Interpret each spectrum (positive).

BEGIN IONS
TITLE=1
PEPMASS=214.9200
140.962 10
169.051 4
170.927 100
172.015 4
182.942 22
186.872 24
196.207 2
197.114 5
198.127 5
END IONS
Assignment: Reads as inorganic or metal-containing ion. This scan alone may not settle the call. Retention time: 101 s.

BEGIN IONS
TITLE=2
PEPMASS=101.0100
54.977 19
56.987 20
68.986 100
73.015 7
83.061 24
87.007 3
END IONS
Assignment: Reads as inorganic or metal-containing ion. This scan alone may not settle the call. Retention time: 94 s.

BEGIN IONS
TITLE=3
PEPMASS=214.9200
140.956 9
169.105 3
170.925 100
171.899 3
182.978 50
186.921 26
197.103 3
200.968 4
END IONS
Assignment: Reads as inorganic or metal-containing ion. This scan alone may not settle the call. Retention time: 98 s.

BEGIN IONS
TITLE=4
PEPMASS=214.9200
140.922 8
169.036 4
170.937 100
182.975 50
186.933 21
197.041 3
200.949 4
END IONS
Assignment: Reads as inorganic or metal-containing ion. This scan alone may not settle the call. Retention time: 97 s.

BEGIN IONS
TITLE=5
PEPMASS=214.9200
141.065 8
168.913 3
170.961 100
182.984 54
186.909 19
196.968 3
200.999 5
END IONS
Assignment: Reads as inorganic or metal-containing ion. This scan alone may not settle the call. Retention time: 97 s.

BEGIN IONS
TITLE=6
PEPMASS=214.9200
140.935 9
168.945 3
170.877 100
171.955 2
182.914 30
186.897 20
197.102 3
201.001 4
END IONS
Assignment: Reads as inorganic or metal-containing ion. Retention time: 99 s.

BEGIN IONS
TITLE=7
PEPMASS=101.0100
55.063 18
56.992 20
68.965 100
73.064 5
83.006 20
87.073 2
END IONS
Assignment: Reads as inorganic or metal-containing ion. This scan alone may not settle the call. Retention time: 95 s.

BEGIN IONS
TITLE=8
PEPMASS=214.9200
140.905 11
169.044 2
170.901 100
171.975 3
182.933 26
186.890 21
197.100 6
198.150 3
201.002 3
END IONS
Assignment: Reads as inorganic or metal-containing ion. This scan alone may not settle the call. Retention time: 100 s.

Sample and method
Sample origin: Homo sapiens
Mass spectrometer: LTQ Orbitrap Velos (Thermo Scientific)
Preparation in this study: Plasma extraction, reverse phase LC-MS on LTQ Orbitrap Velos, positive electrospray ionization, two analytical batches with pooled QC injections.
Sample metadata: material: maternal plasma
Project: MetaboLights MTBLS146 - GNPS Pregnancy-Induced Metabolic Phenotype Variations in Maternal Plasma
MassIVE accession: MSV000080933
